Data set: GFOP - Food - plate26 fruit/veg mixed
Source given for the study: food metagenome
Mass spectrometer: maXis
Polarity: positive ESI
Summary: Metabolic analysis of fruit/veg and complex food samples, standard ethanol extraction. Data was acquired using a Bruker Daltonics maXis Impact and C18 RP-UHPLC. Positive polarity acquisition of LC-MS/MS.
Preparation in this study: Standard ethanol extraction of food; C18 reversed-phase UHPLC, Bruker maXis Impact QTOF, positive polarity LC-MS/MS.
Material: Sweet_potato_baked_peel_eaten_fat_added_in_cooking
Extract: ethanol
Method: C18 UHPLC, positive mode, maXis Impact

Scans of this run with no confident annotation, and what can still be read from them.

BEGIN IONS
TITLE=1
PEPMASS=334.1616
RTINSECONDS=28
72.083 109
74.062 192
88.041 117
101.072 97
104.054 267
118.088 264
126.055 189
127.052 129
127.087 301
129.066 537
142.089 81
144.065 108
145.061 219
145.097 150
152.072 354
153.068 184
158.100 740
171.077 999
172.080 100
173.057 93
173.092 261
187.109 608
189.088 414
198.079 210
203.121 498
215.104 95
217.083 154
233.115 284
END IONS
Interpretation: Fragments: 189.088 C7H13N2O4+, 187.109 C8H15N2O3+, 171.077 C7H11N2O3+, 129.066 C5H9N2O2+. Tentatively Thr-Asp-Val, CC(C)C(NC(=O)C(CC(=O)O)NC(=O)C(N)C(C)O)C(=O)O or a related isomer (C13H23N3O7, [M+H]+).
Ranked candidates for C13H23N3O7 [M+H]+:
  Thr-Asp-Val, CC(C)C(NC(=O)C(CC(=O)O)NC(=O)C(N)C(C)O)C(=O)O (0.63)
  not listed (0.37)

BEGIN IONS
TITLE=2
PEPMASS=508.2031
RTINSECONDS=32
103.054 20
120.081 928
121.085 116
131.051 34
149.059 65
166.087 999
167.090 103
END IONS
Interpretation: Best ion formula, uncertain: C21H34NO13+. Another ion of the same compound would help confirm this.

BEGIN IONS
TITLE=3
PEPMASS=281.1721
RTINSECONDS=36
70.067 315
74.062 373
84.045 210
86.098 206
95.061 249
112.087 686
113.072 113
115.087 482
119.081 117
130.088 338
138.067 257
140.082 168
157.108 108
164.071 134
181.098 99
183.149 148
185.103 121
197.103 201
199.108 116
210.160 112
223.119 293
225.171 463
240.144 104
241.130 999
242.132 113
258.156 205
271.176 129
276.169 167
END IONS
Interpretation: Low-mass fragments fit 130.088 C6H12NO2+, 115.087 C5H11N2O+, 112.087 C5H10N3+. Formula: undetermined. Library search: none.

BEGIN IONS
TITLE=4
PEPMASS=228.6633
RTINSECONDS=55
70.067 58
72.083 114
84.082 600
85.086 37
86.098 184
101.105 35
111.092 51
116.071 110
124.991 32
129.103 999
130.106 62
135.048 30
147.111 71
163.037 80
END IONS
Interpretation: Formula: undetermined. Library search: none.

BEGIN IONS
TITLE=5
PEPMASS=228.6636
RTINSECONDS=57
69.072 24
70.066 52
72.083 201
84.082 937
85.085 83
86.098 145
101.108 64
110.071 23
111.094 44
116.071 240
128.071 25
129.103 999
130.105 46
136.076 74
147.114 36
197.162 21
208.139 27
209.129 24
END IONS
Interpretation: Formula: undetermined. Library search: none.

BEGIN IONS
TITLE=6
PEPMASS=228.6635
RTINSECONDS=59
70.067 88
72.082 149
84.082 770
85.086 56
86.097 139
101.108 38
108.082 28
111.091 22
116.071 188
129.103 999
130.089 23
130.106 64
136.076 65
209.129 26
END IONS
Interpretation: Formula: undetermined. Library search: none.

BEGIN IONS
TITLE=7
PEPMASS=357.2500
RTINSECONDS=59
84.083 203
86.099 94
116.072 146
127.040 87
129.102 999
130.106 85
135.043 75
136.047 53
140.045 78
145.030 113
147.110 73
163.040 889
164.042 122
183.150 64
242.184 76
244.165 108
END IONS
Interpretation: Low-mass fragments fit 140.045 C5H6N3O2+, 127.040 C6H7O3+, 116.072 C5H10NO2+. Formula: undetermined. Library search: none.

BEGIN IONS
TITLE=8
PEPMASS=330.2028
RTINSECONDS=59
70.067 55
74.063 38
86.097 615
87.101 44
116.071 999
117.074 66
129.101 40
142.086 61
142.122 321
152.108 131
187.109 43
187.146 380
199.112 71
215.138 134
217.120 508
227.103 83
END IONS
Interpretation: Fragment formulas: 116.071 C5H10NO2+, 86.097 C5H12N+. Tentatively Ile-Thr-Pro, CCC(C)C(N)C(=O)NC(C(=O)N1CCCC1C(=O)O)C(C)O or a related isomer (C15H27N3O5, [M+H]+). Class: Carboxylic acids and derivatives.
Ranked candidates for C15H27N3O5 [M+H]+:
  Ile-Thr-Pro, CCC(C)C(N)C(=O)NC(C(=O)N1CCCC1C(=O)O)C(C)O (0.25)
  Leu-Thr-Pro, CC(C)CC(N)C(=O)NC(C(=O)N1CCCC1C(=O)O)C(C)O (0.13)
  not listed (0.62)

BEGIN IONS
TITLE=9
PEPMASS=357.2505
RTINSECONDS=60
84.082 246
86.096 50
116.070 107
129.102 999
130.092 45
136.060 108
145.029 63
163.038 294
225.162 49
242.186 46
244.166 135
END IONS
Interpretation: Formula candidates: C17H33N4O4+, score 0.55. If right, neutral C17H32N4O4, [M+H]+. Under C17H33N4O4+: assigned ions: 244.166 C11H22N3O3+, 129.102 C6H13N2O+, 84.082 C5H10N+. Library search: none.

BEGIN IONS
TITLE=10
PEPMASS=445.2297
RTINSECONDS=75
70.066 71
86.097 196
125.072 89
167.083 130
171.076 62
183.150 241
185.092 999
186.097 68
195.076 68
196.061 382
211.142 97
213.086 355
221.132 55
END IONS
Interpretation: Fragments: 196.061 C9H10NO4+, 183.150 C10H19N2O+. Likely formula C19H32N4O8 ([M+H]+, ion C19H33N4O8+).
Ranked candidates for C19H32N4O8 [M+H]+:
  CC(C)CC(NC(=O)C1CCCN1C(=O)C(N)CC(=O)O)C(=O)NC(C(=O)O)C(C)O (in silico) (0.09)
  CCC(C)C(NC(=O)C1CCCN1C(=O)C(N)CC(=O)O)C(=O)NC(C(=O)O)C(C)O (in silico) (0.05)
  not listed (0.86)

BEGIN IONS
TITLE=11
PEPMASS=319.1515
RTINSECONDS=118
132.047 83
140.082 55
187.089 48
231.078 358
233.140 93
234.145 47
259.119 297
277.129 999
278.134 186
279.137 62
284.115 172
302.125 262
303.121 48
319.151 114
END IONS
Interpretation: Neutral losses: NH3 to 302.125, H2O + NH3 to 284.115. Fragment formulas: 277.129 C13H17N4O3+, 231.078 C12H11N2O3+. Best ion formula, uncertain: C14H19N6O3+.

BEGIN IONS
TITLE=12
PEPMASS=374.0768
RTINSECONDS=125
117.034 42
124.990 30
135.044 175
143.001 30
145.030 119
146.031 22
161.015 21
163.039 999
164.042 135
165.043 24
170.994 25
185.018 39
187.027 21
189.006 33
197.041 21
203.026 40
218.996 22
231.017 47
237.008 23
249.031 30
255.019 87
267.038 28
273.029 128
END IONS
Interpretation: Formula: undetermined. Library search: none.

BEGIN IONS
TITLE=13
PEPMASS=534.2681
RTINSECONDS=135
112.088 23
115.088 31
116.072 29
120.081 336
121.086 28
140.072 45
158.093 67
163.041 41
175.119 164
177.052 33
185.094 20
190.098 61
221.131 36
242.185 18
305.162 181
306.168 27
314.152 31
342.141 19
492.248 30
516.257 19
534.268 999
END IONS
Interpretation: Likely formula C26H41NO9 ([M+Na]+, ion C26H41NNaO9+). Another ion of the same compound would help confirm this.

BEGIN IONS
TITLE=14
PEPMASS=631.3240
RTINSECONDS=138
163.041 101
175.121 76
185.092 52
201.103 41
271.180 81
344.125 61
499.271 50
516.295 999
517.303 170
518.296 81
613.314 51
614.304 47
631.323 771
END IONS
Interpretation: Formula candidates: C33H47N2O10+, score 0.60. If right, neutral C33H46N2O10, [M+H]+. Under C33H47N2O10+: main product ions: 613.314 C33H45N2O9+, 185.092 C8H13N2O3+. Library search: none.

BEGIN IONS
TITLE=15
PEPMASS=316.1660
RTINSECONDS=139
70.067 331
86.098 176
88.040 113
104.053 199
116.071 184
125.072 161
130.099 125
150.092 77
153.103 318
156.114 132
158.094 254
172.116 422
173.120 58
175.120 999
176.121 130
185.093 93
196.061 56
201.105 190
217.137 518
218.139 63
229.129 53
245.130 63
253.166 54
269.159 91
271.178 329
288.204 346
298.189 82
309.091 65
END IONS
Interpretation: Low-mass fragments fit 125.072 C6H9N2O+, 116.071 C5H10NO2+, 86.098 C5H12N+. Possible markers: 86.098 (leucine or isoleucine immonium). Formula: undetermined. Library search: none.
